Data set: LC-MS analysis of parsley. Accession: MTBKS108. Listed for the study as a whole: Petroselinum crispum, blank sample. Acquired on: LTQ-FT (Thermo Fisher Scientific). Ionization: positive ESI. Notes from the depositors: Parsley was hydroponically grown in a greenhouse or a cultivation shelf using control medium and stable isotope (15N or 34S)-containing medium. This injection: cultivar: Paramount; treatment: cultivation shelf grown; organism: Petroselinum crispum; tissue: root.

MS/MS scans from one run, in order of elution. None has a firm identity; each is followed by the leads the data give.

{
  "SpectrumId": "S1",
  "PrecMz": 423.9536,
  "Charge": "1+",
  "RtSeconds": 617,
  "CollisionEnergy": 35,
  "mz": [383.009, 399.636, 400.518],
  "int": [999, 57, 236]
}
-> Likely inorganic or metal-containing ion. This scan alone may not settle the call. (p = 0.78)

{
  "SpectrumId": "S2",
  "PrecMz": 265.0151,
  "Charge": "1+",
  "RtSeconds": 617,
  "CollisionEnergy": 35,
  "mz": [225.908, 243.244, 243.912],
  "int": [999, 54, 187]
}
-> Likely inorganic or metal-containing ion. This scan alone may not settle the call. (p = 0.78)

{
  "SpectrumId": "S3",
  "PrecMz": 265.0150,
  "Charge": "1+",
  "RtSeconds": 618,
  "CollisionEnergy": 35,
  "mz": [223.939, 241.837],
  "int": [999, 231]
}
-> Likely inorganic or metal-containing ion. This scan alone may not settle the call. (p = 0.78)

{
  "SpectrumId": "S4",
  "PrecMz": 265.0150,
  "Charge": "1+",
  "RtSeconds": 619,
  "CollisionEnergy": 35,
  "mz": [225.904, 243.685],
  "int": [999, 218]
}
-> Likely inorganic or metal-containing ion. This scan alone may not settle the call. (p = 0.78)

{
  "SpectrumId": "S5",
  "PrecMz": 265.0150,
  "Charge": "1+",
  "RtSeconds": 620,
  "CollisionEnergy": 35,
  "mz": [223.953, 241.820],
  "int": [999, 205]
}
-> Likely inorganic or metal-containing ion. (p = 0.80)

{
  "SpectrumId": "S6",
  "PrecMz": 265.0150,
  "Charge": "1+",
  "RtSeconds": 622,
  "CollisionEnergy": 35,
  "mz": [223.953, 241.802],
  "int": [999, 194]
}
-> Likely inorganic or metal-containing ion. (p = 0.80)

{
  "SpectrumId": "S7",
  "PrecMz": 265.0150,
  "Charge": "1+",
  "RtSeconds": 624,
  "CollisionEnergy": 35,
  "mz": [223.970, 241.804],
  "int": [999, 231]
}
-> Likely inorganic or metal-containing ion. This scan alone may not settle the call. (p = 0.78)

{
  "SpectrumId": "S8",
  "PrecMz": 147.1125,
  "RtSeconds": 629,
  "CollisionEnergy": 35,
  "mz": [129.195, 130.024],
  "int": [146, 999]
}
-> Ion formula probably C6H15N2O2+. This scan alone may not settle the call. Some main peaks are unassigned, so the spectrum may be mixed.

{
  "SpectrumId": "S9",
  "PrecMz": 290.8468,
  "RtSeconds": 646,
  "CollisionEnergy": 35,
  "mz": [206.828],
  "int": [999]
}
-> Likely inorganic or metal-containing ion. This scan alone may not settle the call. (p = 0.78)

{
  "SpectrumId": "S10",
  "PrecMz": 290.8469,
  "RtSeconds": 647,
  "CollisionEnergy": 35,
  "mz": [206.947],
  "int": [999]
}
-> Likely inorganic or metal-containing ion. This scan alone may not settle the call. (p = 0.78)

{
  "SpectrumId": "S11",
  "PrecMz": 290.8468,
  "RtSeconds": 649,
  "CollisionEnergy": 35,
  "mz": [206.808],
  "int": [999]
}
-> Likely inorganic or metal-containing ion. This scan alone may not settle the call. (p = 0.78)

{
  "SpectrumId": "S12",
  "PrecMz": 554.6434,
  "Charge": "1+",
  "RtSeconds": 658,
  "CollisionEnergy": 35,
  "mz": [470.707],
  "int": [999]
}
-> Likely inorganic or metal-containing ion. (p = 0.65)

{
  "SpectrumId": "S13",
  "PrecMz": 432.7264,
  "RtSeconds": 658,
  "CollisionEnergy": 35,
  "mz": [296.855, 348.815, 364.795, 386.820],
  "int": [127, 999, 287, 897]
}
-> Likely inorganic or metal-containing ion. (p = 0.65)

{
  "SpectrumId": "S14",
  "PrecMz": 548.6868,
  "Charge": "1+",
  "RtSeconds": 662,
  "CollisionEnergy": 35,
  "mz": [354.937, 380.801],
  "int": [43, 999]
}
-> Likely inorganic or metal-containing ion. (p = 0.65)

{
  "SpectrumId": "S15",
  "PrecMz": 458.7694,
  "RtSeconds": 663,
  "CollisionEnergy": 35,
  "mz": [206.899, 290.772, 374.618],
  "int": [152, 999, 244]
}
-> Likely inorganic or metal-containing ion. This scan alone may not settle the call. (p = 0.78)

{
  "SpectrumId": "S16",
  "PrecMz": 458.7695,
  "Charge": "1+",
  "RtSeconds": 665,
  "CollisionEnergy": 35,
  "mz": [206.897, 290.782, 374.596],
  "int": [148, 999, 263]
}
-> Likely inorganic or metal-containing ion. (p = 0.80)

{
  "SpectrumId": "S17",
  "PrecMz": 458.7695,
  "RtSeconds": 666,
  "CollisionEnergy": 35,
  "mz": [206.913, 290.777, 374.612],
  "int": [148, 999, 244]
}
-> Likely inorganic or metal-containing ion. This scan alone may not settle the call. (p = 0.78)

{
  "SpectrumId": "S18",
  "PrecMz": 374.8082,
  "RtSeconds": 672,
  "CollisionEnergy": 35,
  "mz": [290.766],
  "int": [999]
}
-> Likely inorganic or metal-containing ion. (p = 0.65)

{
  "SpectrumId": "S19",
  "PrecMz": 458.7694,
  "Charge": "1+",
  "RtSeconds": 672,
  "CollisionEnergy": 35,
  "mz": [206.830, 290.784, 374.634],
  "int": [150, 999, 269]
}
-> Likely inorganic or metal-containing ion. This scan alone may not settle the call. (p = 0.78)
